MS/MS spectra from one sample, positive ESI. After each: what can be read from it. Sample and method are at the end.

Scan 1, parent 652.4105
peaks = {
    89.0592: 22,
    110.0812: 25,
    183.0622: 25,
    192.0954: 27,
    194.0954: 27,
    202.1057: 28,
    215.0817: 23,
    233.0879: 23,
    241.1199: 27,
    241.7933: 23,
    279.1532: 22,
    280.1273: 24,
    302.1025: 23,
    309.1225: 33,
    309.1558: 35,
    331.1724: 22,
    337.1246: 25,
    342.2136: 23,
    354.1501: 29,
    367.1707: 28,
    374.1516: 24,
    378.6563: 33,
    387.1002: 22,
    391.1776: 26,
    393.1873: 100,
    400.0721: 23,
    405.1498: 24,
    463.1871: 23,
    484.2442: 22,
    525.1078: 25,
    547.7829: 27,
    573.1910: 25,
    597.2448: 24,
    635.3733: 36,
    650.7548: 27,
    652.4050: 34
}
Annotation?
Ion formula probably C28H62NO15+. A better scan would help confirm this. Retention time: 3.1 min.

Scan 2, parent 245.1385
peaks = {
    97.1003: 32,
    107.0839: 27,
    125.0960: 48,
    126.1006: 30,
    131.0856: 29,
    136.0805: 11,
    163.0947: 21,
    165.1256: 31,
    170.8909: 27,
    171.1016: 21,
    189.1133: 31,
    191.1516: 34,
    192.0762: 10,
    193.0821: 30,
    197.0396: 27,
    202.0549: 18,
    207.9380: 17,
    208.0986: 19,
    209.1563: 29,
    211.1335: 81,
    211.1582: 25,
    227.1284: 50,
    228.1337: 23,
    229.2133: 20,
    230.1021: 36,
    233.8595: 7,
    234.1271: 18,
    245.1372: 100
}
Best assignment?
Ion formula probably C12H21O5+. Retention time: 3.0 min.

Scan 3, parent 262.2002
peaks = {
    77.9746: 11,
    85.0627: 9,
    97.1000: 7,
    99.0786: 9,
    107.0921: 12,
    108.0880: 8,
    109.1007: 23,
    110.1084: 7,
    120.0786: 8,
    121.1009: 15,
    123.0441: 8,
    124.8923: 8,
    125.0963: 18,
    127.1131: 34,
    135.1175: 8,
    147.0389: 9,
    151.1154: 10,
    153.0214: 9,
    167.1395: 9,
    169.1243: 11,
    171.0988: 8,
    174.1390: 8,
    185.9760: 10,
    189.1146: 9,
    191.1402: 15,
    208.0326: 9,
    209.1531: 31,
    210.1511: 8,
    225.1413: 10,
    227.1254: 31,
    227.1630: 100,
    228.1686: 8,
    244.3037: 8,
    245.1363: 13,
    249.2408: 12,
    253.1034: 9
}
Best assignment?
Ion formula probably C13H28NO4+. (p = 0.58). Retention time: 3.0 min.
Fragment ions: 227.1630: C13H23O3+ (loss of H2O + NH3) | 209.1531: C13H21O2+ (loss of 2 H2O + NH3) | 135.1175: C10H15+ | 127.1131: C8H15O+ | 125.0963: C8H13O+ | 123.0441: C7H7O2+ | 121.1009: C9H13+ | 109.1007: C8H13+ | 97.1000: C7H13+

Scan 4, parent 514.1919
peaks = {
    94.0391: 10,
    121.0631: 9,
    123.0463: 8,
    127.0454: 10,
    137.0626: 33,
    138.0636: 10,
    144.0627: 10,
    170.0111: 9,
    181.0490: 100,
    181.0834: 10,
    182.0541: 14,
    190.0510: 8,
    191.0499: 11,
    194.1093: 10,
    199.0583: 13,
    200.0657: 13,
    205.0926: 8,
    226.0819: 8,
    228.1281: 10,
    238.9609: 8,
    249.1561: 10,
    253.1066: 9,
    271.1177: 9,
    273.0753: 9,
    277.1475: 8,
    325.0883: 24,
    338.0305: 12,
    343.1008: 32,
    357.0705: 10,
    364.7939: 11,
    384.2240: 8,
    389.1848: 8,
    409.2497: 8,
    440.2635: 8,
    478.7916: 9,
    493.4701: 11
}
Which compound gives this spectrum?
C23H32NO12+; most likely C23H28O12 as [M+NH4]+. No structure assigned. (p = 0.80). Retention time: 2.9 min.
Ranked candidates for C23H28O12 [M+NH4]+: COc1cc(C(=O)OCC2OC(OCCc3ccc(O)c(O)c3)C(O)C(O)C2O)cc(OC)c1O: 0.13 | COc1cc(C(=O)OCC2OC(Oc3ccc(CCO)cc3O)C(O)C(O)C2O)cc(OC)c1O: 0.07 | COc1cc(C(=O)OCC2OC(Oc3cc(CCO)ccc3O)C(O)C(O)C2O)cc(OC)c1O: 0.06 | COc1cc(CO)ccc1OC1OC(COC(=O)c2cc(OC)c(O)c(OC)c2)C(O)C(O)C1O: 0.06 | COc1ccc(OCC2OC(OC(=O)c3cc(OC)c(O)c(OC)c3)C(O)C(O)C2O)cc1OC: 0.03 | other: 0.65
Fragment ions: 343.1008: C15H19O9+ | 273.0753: C15H13O5+ | 271.1177: C13H19O6+ | 253.1066: C13H17O5+ | 199.0583: C9H11O5+ | 190.0510: C10H8NO3+ | 181.0490: C9H9O4+

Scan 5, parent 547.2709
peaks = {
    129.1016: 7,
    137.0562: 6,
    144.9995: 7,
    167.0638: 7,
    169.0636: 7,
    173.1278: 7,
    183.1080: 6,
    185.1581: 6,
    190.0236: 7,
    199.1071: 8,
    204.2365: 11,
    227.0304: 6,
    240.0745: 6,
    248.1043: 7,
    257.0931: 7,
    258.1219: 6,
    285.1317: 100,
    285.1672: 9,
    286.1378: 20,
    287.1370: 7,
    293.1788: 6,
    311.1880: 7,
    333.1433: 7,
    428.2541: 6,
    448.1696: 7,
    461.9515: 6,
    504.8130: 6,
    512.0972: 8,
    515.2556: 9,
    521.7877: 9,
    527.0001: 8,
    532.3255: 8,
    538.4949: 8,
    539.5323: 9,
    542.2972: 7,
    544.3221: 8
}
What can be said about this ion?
Tentatively the lipid MG 9:1;O2 (C12H22O6, [2M+Na]+). Another ion of the same compound would help confirm this. (p = 0.51). Retention time: 3.1 min.
Fragment ions: 137.0562: C6H10NaO2+

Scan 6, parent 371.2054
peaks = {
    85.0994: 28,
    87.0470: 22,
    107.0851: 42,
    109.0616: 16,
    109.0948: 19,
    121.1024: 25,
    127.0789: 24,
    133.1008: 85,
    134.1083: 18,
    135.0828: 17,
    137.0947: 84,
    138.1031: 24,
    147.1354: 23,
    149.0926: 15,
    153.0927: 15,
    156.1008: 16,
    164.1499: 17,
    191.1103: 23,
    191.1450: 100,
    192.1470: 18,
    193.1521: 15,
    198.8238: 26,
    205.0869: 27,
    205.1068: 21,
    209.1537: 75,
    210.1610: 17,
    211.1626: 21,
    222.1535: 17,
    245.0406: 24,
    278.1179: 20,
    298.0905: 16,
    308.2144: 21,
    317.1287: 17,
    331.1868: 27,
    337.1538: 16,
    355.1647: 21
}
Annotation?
Ion formula probably C19H31O7+. Some main peaks are unassigned, so the spectrum may be mixed. Retention time: 3.1 min.

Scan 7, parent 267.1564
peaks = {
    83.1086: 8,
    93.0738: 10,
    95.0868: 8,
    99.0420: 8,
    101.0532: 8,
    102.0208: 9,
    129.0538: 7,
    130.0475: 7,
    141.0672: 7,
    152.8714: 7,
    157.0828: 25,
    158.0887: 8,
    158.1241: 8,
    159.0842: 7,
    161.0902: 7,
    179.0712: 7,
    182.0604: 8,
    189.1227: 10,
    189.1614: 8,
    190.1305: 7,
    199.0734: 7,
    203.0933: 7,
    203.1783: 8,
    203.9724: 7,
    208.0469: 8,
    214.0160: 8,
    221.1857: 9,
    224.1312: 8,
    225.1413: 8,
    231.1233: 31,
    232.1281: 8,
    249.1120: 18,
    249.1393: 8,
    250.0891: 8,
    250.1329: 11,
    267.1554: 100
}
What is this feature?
Ion formula C13H24NaO4+; adduct and structure open. Another ion of the same compound would help confirm this. Retention time: 3.0 min.

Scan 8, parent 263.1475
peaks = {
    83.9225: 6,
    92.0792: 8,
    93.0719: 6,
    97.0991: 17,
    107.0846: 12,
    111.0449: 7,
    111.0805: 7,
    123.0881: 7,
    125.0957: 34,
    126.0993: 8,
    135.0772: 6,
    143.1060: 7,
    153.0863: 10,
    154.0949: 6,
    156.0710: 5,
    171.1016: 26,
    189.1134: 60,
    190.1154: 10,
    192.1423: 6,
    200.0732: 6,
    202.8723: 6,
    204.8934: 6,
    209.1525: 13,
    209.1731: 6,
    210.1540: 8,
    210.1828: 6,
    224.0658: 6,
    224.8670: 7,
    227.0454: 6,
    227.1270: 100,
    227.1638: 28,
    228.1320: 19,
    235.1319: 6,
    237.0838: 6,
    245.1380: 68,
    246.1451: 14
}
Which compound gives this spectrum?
Tentatively the lipid MG 9:1;O2 (C12H22O6, [M+H]+). (p = 0.69). Retention time: 3.1 min.
Fragment ions: 245.1380: C12H21O5+ (loss of H2O) | 227.1270: C12H19O4+ (loss of 2 H2O) | 189.1134: C9H17O4+ (loss of C3H6O2) | 171.1016: C9H15O3+ (loss of C3H8O3) | 143.1060: C8H15O2+ | 125.0957: C8H13O+ | 111.0805: C7H11O+ | 111.0449: C6H7O2+ | 107.0846: C8H11+

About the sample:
Source: Homo sapiens
Acquired on: maXis
Study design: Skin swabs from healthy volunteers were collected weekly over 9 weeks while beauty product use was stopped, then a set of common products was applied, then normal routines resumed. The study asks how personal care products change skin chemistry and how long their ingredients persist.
Clinical group: healthy
Material: skin swab, Face
Method: C18 positive ESI, maXis Q-TOF
Treatment: personal products resumed
Time: week 9
Project: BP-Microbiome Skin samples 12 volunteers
